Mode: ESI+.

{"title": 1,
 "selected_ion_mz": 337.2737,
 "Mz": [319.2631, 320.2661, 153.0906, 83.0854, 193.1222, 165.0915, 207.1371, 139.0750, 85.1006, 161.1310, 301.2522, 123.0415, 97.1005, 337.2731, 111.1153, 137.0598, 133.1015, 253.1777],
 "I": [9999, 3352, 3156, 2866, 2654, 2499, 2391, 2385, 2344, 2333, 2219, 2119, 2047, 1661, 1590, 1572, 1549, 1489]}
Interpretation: C21H37O3+; most likely C21H36O3 as [M+H]+. No structure assigned. Retention 614 s.
Peak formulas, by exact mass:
  m/z 337.2731 C21H37O3+ (precursor)
  m/z 253.1777 C15H25O3+ (loss of C6H12)
  m/z 207.1371 C13H19O2+ (loss of C8H18O)
  m/z 193.1222 C12H17O2+ (loss of C9H20O)
  m/z 161.1310 C12H17+ (loss of C9H20O3)
  m/z 153.0906 C9H13O2+ (loss of C12H24O)
  m/z 139.0750 C8H11O2+ (loss of C13H26O)
  m/z 137.0598 C8H9O2+
  m/z 111.1153 C8H15+
  m/z 97.1005 C7H13+
  m/z 85.1006 C6H13+
  m/z 83.0854 C6H11+

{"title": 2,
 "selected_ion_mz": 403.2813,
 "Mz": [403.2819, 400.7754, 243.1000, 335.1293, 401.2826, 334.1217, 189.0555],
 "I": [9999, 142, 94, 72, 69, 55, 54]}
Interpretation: Ion formula probably C23H40NaO4+. This ion alone may not settle the call. Retention 601 s.

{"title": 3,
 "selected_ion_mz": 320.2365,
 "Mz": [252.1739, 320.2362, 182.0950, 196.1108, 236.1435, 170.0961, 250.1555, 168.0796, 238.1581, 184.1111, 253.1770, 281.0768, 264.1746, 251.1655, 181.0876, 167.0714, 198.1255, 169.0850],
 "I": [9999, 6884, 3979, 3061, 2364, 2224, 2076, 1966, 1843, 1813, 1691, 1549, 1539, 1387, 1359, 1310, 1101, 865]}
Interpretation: C23H30N+; most likely C23H29N as [M+H]+. No structure assigned. Retention 580 s.
Peak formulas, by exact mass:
  m/z 320.2362 C23H30N+ (precursor)
  m/z 252.1739 C18H22N+ (loss of C5H8)
  m/z 251.1655 C18H21N+•
  m/z 238.1581 C17H20N+ (loss of C6H10)
  m/z 196.1108 C14H14N+ (loss of C9H16)
  m/z 184.1111 C13H14N+ (loss of C10H16)
  m/z 182.0950 C13H12N+ (loss of C10H18)
  m/z 181.0876 C13H11N+•
  m/z 170.0961 C12H12N+ (loss of C11H18)
  m/z 168.0796 C12H10N+ (loss of C11H20)
  m/z 167.0714 C12H9N+•

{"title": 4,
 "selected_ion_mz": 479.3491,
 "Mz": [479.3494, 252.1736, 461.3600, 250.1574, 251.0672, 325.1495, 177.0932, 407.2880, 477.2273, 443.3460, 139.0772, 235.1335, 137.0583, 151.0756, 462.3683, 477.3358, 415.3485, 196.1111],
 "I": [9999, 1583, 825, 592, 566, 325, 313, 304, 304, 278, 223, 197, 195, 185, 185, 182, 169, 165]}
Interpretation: Ion formula probably C30H48NaO3+. This scan alone may not settle the call. Retention 579 s.

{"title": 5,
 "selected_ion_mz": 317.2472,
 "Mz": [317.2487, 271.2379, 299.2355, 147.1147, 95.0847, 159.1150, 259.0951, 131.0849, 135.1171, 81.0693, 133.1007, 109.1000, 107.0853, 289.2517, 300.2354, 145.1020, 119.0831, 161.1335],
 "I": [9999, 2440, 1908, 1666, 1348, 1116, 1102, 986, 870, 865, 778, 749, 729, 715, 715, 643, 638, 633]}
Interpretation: Losses from the precursor: H2O to 299.2355, CO to 289.2517. By mass alone: 133.1007 C10H13+, 131.0849 C10H11+, 107.0853 C8H11+, 95.0847 C7H11+, 81.0693 C6H9+. Retention 576 s.

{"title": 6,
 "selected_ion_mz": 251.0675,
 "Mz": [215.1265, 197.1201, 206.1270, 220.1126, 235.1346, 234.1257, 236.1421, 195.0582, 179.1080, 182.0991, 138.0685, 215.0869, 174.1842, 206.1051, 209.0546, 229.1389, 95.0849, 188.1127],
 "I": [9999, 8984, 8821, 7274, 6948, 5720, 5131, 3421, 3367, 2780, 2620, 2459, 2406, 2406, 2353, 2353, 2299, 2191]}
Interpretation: By mass alone: 95.0849 C7H11+. Retention 616 s.

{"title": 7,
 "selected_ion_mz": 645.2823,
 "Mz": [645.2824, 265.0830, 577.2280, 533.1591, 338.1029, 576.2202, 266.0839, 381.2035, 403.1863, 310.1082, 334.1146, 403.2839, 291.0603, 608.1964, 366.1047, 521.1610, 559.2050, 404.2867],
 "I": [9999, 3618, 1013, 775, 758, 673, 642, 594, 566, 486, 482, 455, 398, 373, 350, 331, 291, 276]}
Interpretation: Unassigned. Retention 602 s.

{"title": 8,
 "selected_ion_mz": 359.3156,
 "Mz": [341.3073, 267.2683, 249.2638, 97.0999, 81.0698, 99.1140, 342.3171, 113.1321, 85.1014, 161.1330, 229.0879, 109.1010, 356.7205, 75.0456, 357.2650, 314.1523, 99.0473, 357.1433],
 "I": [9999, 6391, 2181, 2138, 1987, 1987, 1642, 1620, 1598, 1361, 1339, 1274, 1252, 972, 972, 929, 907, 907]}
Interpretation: Ion formula probably C21H43O4+. Retention 618 s.

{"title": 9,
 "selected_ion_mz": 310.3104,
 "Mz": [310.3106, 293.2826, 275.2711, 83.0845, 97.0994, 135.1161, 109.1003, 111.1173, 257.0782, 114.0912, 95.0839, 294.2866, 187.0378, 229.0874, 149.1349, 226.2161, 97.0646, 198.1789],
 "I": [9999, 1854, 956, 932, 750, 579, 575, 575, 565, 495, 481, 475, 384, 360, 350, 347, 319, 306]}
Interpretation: Losses from the precursor: NH3 to 293.2826. Formula candidates: C20H40NO+ 0.74. If right, neutral C20H39NO, [M+H]+. If C20H40NO+: fragment formulas: 293.2826 C20H37O+, 275.2711 C20H35+, 226.2161 C14H28NO+, 135.1161 C10H15+, 114.0912 C6H12NO+, 109.1003 C8H13+, 97.0646 C6H9O+, 83.0845 C6H11+. Retention 620 s.

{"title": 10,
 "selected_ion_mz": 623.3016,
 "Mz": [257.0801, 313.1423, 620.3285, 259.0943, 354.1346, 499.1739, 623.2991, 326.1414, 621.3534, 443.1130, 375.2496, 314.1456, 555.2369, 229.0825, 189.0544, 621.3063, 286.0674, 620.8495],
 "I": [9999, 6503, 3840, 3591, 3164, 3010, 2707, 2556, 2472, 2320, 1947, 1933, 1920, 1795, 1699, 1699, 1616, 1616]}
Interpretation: Losses from the precursor: C5H8 to 555.2369. Retention 603 s.

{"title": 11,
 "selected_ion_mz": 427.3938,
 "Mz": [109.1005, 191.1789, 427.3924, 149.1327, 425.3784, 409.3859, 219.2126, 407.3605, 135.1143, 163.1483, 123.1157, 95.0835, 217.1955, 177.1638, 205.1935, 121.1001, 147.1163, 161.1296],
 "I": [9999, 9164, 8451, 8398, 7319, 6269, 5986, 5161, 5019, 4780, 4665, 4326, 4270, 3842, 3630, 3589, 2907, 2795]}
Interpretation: Ion formula probably C30H51O+. This scan alone may not settle the call. Retention 618 s.

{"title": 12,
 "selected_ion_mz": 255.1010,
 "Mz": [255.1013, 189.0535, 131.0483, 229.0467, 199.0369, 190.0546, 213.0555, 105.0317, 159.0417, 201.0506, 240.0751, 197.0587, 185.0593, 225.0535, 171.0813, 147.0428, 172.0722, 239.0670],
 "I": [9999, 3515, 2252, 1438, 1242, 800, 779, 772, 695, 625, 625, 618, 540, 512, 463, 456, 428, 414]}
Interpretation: Tentatively 3-(alpha,alpha-dimethylallyl)psoralen, C=CC(C)(C)c1cc2cc3ccoc3cc2oc1=O (C16H14O3, [M+H]+). Class: Coumarins and derivatives. This scan alone may not settle the call. Retention 588 s.
Peak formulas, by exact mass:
  m/z 255.1013 C16H15O3+ (precursor)
  m/z 225.0535 C14H9O3+ (loss of C2H6)
  m/z 199.0369 C12H7O3+ (loss of C4H8)
  m/z 197.0587 C13H9O2+ (loss of C3H6O)
  m/z 189.0535 C11H9O3+ (loss of C5H6)
  m/z 185.0593 C12H9O2+ (loss of C4H6O)
  m/z 147.0428 C9H7O2+ (loss of C7H8O)
  m/z 131.0483 C9H7O+ (loss of C7H8O2)
Structure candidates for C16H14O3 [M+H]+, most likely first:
  3-(alpha,alpha-dimethylallyl)psoralen, C=CC(C)(C)c1cc2cc3ccoc3cc2oc1=O 0.54
  something else 0.46

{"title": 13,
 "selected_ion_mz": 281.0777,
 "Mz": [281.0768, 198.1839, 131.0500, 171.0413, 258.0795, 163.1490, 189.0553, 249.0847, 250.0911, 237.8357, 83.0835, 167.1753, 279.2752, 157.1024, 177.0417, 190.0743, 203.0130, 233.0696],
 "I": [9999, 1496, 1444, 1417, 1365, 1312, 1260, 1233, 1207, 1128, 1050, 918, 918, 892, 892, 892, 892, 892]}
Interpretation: Ion formula probably C15H14NaO4+. This scan alone may not settle the call. Retention 588 s.

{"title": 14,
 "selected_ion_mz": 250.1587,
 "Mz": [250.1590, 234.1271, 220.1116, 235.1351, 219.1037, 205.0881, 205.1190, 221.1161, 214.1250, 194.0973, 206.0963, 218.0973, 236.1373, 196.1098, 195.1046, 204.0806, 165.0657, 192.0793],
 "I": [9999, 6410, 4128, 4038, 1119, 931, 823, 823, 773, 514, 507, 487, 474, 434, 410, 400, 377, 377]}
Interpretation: C18H20N+; most likely C18H19N as [M+H]+. No structure assigned. Retention 576 s.
Peak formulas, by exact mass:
  m/z 250.1590 C18H20N+ (precursor)
  m/z 235.1351 C17H17N+•
  m/z 234.1271 C17H16N+ (loss of CH4)
  m/z 220.1116 C16H14N+ (loss of C2H6)
  m/z 206.0963 C15H12N+ (loss of C3H8)
  m/z 192.0793 C14H10N+ (loss of C4H10)

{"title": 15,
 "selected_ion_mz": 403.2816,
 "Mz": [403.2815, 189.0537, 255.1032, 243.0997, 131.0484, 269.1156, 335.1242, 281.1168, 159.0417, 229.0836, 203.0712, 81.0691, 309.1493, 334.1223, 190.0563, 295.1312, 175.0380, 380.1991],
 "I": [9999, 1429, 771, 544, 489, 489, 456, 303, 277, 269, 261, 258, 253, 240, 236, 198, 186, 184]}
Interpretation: Ion formula probably C23H40NaO4+. This ion alone may not settle the call. Retention 598 s.

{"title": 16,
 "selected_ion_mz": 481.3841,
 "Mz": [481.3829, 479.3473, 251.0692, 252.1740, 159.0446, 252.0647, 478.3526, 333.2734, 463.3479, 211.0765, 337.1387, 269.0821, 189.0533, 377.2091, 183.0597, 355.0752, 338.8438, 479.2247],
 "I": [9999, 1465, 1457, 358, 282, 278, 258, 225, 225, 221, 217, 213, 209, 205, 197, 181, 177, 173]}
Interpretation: Composition C27H54NaO5+; not identified further. This ion alone may not settle the call. Retention 619 s.

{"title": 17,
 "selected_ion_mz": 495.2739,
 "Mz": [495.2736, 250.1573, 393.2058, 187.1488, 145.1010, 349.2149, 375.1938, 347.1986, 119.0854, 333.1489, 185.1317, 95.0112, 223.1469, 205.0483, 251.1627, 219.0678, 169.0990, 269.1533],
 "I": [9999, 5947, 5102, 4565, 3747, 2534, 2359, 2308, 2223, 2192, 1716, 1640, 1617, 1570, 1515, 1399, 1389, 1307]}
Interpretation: Ion formula probably C30H39O6+. Retention 598 s.

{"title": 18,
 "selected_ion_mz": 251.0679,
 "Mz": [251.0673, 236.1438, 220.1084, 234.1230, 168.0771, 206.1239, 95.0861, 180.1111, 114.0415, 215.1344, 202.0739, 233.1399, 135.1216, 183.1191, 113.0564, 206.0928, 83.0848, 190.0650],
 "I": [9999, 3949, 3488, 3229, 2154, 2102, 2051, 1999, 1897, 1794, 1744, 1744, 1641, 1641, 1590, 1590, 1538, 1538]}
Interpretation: By mass alone: 83.0848 C6H11+. Retention 618 s.

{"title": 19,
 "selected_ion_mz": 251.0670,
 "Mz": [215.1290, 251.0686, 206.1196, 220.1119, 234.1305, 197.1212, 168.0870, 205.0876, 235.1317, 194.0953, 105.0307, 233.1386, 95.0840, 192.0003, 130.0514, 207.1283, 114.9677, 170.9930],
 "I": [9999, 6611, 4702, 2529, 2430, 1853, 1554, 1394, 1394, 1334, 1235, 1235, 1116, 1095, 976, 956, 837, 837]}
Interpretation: Unassigned. Retention 613 s.

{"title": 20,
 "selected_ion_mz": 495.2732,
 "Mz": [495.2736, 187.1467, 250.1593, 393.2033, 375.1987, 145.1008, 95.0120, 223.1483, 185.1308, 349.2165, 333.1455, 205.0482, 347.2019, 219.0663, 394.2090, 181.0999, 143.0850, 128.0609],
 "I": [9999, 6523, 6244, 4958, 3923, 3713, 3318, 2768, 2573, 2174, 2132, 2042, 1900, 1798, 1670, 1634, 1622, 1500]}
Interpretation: Ion formula probably C30H39O6+. This scan alone may not settle the call. Retention 599 s.

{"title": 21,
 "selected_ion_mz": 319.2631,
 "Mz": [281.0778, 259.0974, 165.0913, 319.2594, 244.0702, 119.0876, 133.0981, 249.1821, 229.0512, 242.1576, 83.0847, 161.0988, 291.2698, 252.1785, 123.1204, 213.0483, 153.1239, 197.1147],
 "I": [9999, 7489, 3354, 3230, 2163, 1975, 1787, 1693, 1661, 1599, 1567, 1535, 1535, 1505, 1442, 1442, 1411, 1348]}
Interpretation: Composition C21H35O2+; not identified further. This scan alone may not settle the call. Some main peaks are unassigned, so the spectrum may be mixed. Retention 616 s.

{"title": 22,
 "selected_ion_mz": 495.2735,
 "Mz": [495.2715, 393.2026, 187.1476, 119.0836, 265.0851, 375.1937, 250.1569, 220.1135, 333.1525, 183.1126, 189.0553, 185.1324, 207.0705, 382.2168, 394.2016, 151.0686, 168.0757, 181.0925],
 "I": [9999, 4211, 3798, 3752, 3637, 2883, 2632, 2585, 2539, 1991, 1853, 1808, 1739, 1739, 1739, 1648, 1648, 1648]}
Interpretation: Ion formula probably C30H39O6+. This scan alone may not settle the call. Retention 601 s.

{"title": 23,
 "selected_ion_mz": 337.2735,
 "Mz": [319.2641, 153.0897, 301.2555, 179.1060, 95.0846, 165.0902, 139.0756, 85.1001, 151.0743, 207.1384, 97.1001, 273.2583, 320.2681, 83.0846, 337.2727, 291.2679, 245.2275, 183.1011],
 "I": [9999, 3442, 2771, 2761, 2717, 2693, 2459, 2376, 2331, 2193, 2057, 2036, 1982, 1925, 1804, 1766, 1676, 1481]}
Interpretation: C21H37O3+; most likely C21H36O3 as [M+H]+. No structure assigned. Retention 615 s.
Peak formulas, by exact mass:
  m/z 337.2727 C21H37O3+ (precursor)
  m/z 183.1011 C10H15O3+ (loss of C11H22)
  m/z 179.1060 C11H15O2+ (loss of C10H22O)
  m/z 165.0902 C10H13O2+ (loss of C11H24O)
  m/z 153.0897 C9H13O2+ (loss of C12H24O)
  m/z 151.0743 C9H11O2+ (loss of C12H26O)
  m/z 139.0756 C8H11O2+ (loss of C13H26O)
  m/z 97.1001 C7H13+
  m/z 95.0846 C7H11+
  m/z 85.1001 C6H13+
  m/z 83.0846 C6H11+

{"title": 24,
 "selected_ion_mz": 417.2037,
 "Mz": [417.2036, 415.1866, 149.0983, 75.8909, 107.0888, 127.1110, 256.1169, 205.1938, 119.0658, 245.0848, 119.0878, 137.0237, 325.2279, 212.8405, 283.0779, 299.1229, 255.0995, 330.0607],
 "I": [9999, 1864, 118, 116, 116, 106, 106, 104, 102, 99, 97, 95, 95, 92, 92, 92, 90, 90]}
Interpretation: Ion formula probably C25H30NaO4+. This ion alone may not settle the call. Retention 610 s.

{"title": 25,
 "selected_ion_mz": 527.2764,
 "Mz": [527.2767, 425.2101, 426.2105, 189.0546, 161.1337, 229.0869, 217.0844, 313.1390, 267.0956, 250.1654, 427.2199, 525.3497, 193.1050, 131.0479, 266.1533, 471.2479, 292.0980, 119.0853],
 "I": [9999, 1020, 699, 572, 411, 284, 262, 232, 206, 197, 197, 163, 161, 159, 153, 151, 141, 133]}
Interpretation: By mass alone: 119.0853 C9H11+. Retention 605 s.

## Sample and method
Organism or sample type: Citrus sinensis
Mass spectrometer: maXis 4G
Preparation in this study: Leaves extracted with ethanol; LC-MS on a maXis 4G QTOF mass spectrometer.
Extract: ethanol
Method: maXis 4G LC-MS
Material: leaf
Data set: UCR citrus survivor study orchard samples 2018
Keywords: citrus, greening, HLB, leaf, orchard, florida
